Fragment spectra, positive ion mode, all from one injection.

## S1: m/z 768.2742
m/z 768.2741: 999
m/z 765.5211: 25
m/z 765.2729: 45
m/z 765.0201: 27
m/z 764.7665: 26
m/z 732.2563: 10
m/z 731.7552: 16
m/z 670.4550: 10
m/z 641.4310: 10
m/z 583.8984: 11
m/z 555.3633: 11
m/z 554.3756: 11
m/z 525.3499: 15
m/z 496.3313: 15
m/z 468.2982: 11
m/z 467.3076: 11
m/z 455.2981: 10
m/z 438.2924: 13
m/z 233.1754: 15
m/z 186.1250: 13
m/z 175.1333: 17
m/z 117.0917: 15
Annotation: Precursor loses 2 H2O to 732.2563. Fragments with one fitting formula: 117.0917 C6H13O2+. Eluted at 8.4 min.

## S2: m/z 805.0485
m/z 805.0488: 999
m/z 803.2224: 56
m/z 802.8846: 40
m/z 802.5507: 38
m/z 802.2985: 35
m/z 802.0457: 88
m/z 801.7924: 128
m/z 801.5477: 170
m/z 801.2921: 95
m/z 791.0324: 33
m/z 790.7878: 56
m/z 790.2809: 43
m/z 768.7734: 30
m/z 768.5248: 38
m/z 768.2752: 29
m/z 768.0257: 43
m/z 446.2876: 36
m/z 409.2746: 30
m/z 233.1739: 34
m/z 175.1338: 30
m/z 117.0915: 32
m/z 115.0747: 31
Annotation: Fragments with one fitting formula: 117.0915 C6H13O2+. Eluted at 8.4 min.

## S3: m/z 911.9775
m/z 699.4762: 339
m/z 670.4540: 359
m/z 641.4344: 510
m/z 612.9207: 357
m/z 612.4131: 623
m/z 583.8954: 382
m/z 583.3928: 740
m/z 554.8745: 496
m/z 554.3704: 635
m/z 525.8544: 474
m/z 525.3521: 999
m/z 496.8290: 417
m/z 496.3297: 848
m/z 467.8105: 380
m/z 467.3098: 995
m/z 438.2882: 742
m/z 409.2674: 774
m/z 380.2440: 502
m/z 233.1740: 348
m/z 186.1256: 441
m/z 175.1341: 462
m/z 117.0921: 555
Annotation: Fragments with one fitting formula: 117.0921 C6H13O2+. Eluted at 8.3 min.

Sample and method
Acquired on: impact HD
Run type: pooled QC
Data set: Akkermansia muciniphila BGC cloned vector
